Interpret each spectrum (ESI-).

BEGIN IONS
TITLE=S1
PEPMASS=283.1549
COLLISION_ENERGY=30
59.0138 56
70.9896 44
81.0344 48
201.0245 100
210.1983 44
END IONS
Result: Best ion formula, uncertain: C15H23O5-. The spectrum may be mixed. RT 29.6 min.

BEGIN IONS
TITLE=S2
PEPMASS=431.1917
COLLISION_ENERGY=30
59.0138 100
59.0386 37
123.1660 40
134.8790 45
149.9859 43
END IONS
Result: Best ion formula, uncertain: C20H31O10-. This scan alone may not settle the call. Much of the strong signal is not assigned to this ion. The spectrum may be mixed. RT 29.6 min.

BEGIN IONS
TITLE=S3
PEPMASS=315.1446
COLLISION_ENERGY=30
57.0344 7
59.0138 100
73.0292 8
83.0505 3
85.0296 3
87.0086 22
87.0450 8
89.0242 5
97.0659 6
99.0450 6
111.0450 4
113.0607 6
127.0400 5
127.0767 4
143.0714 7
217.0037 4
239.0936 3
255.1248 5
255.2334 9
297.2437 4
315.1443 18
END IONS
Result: Best ion formula, uncertain: C15H23O7-. RT 29.6 min.
Peaks: 57.0344 C3H5O-; 59.0138 C2H3O2-; 73.0292 C3H5O2-; 87.0086 C3H3O3-; 87.0450 C4H7O2-; 89.0242 C3H5O3-; 97.0659 C6H9O-; 99.0450 C5H7O2-; 113.0607 C6H9O2-; 127.0400 C6H7O3-; 143.0714 C7H11O3-; 315.1443 C15H23O7- (precursor)

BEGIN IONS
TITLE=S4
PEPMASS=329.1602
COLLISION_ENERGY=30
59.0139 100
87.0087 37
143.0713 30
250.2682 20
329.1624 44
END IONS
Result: Best ion formula, uncertain: C16H25O7-. This scan alone may not settle the call. RT 29.6 min.
Peaks: 59.0139 C2H3O2-; 87.0087 C3H3O3-; 143.0713 C7H11O3-; 329.1624 C16H25O7- (precursor)

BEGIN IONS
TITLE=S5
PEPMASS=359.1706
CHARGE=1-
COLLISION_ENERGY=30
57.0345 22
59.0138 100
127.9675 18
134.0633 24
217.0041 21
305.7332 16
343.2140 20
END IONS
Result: Best ion formula, uncertain: C17H27O8-. RT 29.6 min.
Peaks: 57.0345 C3H5O-; 59.0138 C2H3O2-

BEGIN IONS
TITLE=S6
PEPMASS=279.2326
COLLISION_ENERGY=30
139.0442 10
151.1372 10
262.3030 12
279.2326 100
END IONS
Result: Ion formula C18H31O2-; adduct and structure open. This scan alone may not settle the call. RT 29.6 min.

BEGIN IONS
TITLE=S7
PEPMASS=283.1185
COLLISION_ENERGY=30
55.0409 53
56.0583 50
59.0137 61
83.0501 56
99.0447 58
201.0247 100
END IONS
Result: Ion formula C14H19O6-; adduct and structure open. This scan alone may not settle the call. The spectrum may be mixed. RT 29.6 min.

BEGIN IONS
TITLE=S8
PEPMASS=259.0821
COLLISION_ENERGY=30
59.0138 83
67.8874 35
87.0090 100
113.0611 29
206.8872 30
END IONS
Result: Best ion formula, uncertain: C11H15O7-. The spectrum may be mixed. RT 29.6 min.
Peaks: 59.0138 C2H3O2-; 87.0090 C3H3O3-; 113.0611 C6H9O2-
Ranked candidates for C11H16O7 [M-H]-: CC(=O)OC1C(C)OC(O)(C(C)=O)C1(O)C(C)=O: 0.09; CC(=O)C1(O)OC(C)C(O)(C(C)=O)C1(O)C(C)=O: 0.08; CC(=O)OCC12COCC1C(OC(C)=O)C(O)O2: 0.04; something else: 0.79

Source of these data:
Organism: Caenorhabditis elegans
Instrument: Thermo Orbitrap ID-X Tribrid
Preparation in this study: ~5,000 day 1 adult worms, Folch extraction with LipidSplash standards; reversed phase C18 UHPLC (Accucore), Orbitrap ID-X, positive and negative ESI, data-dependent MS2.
Sample: material: whole worms (day 1 adults); medium: NGM plates with OP50, 51 mM NaCl; method: negative mode lipidomics, C18; genotype: osm-8(dr170) mutant; time: day 1 adult
Data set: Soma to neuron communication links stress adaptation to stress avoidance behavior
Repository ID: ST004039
